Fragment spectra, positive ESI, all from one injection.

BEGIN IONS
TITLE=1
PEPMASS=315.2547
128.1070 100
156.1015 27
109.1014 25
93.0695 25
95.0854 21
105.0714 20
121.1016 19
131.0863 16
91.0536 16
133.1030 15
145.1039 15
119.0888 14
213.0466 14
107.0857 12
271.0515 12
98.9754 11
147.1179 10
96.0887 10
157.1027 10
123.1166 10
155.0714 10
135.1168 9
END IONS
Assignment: Tentative composition C18H35O4+. Much of the strong signal is not assigned to this ion. tR 193 s.

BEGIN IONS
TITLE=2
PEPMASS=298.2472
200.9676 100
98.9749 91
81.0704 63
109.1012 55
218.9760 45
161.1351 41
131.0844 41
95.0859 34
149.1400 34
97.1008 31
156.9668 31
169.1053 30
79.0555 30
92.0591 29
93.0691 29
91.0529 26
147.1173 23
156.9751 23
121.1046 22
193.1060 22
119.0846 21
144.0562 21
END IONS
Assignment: Tentative composition C18H33O3+. What was isolated is the M+1 isotope of that ion. tR 194 s.

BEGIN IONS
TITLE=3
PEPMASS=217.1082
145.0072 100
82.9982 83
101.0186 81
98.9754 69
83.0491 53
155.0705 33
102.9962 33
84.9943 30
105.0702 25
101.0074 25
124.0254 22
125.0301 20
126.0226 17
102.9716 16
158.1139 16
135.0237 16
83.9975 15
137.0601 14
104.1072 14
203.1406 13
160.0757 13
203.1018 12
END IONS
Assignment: Tentative composition C10H17O5+. This spectrum alone may not be enough to confirm it. Much of the strong signal is not assigned to this ion. tR 196 s.

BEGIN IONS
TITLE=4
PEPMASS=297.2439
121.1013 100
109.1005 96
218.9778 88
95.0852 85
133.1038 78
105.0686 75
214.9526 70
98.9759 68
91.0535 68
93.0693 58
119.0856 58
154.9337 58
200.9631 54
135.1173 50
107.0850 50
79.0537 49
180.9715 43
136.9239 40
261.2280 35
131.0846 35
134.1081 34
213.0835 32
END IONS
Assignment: Tentative composition C18H33O3+. tR 194 s.

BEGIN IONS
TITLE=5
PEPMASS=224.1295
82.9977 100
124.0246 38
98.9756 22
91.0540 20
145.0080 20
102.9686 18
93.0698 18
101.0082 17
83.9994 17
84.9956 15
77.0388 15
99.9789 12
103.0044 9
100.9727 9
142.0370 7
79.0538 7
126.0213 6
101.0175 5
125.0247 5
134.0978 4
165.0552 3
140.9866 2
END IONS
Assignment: Tentative composition C12H18NO3+. Much of the strong signal is not assigned to this ion. tR 194 s.

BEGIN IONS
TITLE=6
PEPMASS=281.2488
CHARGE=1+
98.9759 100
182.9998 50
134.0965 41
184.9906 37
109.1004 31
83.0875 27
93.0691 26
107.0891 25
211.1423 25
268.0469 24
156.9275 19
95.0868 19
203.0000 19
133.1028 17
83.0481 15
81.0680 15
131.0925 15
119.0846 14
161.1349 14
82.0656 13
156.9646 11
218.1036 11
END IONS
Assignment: Tentative composition C18H33O2+. A better scan would help confirm this. Much of the strong signal is not assigned to this ion. tR 194 s.

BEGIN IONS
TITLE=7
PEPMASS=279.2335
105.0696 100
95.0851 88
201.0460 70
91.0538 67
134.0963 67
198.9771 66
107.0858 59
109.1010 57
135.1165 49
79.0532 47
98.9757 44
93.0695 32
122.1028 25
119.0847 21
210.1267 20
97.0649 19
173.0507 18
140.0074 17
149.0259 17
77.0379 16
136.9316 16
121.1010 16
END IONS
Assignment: Ion formula C18H31O2+; adduct and structure open. tR 193 s.

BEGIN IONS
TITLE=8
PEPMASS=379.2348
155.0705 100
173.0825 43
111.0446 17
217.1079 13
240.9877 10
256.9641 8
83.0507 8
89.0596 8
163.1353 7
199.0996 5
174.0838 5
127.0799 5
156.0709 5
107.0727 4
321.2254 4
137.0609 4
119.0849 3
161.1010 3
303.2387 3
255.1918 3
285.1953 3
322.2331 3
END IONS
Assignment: Tentative composition C18H35O8+. tR 197 s.
Candidates for C18H34O8 [M+H]+, with the chance of each: bis[2-(2-ethoxyethoxy)ethyl] hexanedioate, CCOCCOCCOC(=O)CCCCC(=O)OCCOCCOCC: 20% | bis(2-butylperoxyethyl) hexanedioate, CCCCOOCCOC(=O)CCCCC(=O)OCCOOCCCC: 11% | CCCCOCCOCCOCCOCCOC(=O)CCCCC(=O)O: 8% | CCCOCCOCCOC(=O)CCCCC(=O)OCCOCCOC: 4% | bis[2-(2-ethoxyethoxy)ethyl] 3-methylpentanedioate, CCOCCOCCOC(=O)CC(C)CC(=O)OCCOCCOCC: 3% | other: 54%
Peak formulas, by exact mass: 89.0596 C4H9O2+ | 111.0446 C6H7O2+ | 155.0705 C8H11O3+ | 173.0825 C8H13O4+ | 217.1079 C10H17O5+ (C8H18O3 lost)

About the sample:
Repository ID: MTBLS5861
